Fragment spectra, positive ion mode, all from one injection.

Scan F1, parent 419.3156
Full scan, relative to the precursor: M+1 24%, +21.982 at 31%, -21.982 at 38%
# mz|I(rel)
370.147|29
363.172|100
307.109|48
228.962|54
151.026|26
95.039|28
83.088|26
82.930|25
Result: Ion formula C26H43O4+; adduct and structure open. This scan alone may not settle the call. Much of the strong signal is not assigned to this ion. Eluted at 380 s. Energy setting: 23.

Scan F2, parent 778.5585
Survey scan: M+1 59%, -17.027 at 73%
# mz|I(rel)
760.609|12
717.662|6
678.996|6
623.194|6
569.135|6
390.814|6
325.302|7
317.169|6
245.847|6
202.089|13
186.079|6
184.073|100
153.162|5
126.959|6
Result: Likely the lipid PS 35:0 (C41H80NO10P, [M+H]+). Eluted at 377 s. Energy setting: 23.
Annotated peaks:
  184.073 = C5H15NO4P+

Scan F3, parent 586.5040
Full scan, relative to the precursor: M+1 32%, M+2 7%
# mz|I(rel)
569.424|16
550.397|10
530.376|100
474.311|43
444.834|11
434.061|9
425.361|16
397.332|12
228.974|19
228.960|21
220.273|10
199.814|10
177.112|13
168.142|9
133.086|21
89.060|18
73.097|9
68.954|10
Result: Ion formula C34H68NO6+; adduct and structure open. This scan alone may not settle the call. Much of the strong signal is not assigned to this ion. Eluted at 372 s. Energy setting: 23.

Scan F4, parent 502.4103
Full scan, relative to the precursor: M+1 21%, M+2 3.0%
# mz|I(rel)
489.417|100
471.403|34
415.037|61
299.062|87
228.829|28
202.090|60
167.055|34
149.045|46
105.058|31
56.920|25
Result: Ion formula C28H56NO6+; adduct and structure open. This scan alone may not settle the call. Much of the strong signal is not assigned to this ion. Eluted at 373 s. Energy setting: 23.

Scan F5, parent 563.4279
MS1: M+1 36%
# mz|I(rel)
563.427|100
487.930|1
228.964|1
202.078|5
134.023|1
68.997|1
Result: Best ion formula, uncertain: C32H60NaO6+. This scan alone may not settle the call. Eluted at 375 s. Energy setting: 23.

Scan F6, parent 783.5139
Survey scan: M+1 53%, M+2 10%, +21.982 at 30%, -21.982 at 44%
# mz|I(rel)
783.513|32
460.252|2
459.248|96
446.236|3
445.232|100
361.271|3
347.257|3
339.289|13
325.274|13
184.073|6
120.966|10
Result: Best ion formula, uncertain: C41H77NaO10P+. Eluted at 377 s. Energy setting: 23.
Annotated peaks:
  325.274 = C20H37O3+
  339.289 = C21H39O3+
  445.232 = C20H39NaO7P+
  459.248 = C21H41NaO7P+
  783.513 = precursor

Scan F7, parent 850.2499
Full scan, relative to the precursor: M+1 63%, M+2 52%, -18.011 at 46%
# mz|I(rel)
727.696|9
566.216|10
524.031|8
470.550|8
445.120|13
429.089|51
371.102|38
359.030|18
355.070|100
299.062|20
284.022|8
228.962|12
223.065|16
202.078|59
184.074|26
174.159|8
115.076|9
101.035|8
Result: Reads as siloxane background ion. Eluted at 374 s. Energy setting: 23.

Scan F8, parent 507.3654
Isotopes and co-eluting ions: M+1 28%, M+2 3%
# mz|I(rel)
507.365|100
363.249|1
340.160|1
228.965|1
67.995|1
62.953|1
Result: Ion formula C28H52NaO6+; adduct and structure open. This ion alone may not settle the call. Eluted at 372 s. Energy setting: 23.

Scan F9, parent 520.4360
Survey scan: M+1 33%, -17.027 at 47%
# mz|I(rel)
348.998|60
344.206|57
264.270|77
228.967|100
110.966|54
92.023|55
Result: Best ion formula, uncertain: C32H58NO4+. This scan alone may not settle the call. Much of the strong signal is not assigned to this ion. Eluted at 378 s. Energy setting: 23.

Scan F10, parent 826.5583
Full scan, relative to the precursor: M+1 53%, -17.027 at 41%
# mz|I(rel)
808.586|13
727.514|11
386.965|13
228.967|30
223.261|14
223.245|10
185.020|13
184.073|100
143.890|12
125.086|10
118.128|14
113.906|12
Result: Best ion formula, uncertain: C45H81NO10P+. This scan alone may not settle the call. Eluted at 379 s. Energy setting: 23.

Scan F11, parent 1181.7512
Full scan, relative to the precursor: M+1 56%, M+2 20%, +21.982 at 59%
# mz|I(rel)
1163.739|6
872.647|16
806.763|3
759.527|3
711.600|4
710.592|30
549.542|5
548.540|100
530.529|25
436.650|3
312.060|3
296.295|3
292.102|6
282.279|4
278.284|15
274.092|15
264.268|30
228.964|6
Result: C59H109N2O21+; most likely C59H108N2O21 as [M+H]+. No structure assigned. Much of the strong signal is not assigned to this ion. Eluted at 377 s. Energy setting: 23.

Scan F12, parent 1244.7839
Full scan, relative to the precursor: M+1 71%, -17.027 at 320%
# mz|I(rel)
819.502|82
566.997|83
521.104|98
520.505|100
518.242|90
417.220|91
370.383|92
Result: Ion formula C60H114N3O23+; adduct and structure open. This ion alone may not settle the call. Eluted at 372 s. Energy setting: 23.

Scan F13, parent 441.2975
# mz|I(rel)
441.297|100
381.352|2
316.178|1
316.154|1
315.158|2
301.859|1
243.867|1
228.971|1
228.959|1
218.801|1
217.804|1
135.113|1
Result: Ion formula C26H42NaO4+; adduct and structure open. This ion alone may not settle the call. The spectrum may be mixed. Eluted at 379 s. Energy setting: 23.

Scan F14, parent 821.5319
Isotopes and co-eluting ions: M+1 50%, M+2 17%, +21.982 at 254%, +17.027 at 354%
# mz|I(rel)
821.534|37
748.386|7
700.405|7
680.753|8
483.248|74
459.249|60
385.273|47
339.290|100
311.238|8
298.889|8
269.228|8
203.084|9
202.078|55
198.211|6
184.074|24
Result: C46H78O10P+; most likely C46H77O10P as [M+H]+. No structure assigned. Class: Glycerophospholipids. Eluted at 374 s. Energy setting: 23.
Annotated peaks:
  184.074 = C9H12O4+•
  202.078 = C16H10+•
  339.290 = C21H39O3+
  385.273 = C25H37O3+
  821.534 = precursor

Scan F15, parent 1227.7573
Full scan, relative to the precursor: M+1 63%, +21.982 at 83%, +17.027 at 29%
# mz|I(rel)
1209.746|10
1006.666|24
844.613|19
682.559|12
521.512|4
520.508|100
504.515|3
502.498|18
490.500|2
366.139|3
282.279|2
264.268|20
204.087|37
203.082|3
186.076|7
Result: Ion formula C60H111N2O23+; adduct and structure open. Eluted at 372 s. Energy setting: 23.
Annotated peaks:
  186.076 = C8H12NO4+
  204.087 = C8H14NO5+
  264.268 = C18H34N+
  502.498 = C34H64NO+
  844.613 = C46H86NO12+
  1006.666 = C52H96NO17+
  1209.746 = C60H109N2O22+ (H2O lost)

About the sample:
Source: Homo sapiens
Instrument: Thermo Orbitrap Exploris 240
Study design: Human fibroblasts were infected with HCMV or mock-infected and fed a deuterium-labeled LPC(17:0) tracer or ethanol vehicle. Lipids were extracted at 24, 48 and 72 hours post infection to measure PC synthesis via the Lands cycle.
Strain: HFF-hTERT fibroblasts
Treatment: HCMV infection (TB40/E-GFP)
Material: cultured fibroblast cells
Time: 72 hours post infection
This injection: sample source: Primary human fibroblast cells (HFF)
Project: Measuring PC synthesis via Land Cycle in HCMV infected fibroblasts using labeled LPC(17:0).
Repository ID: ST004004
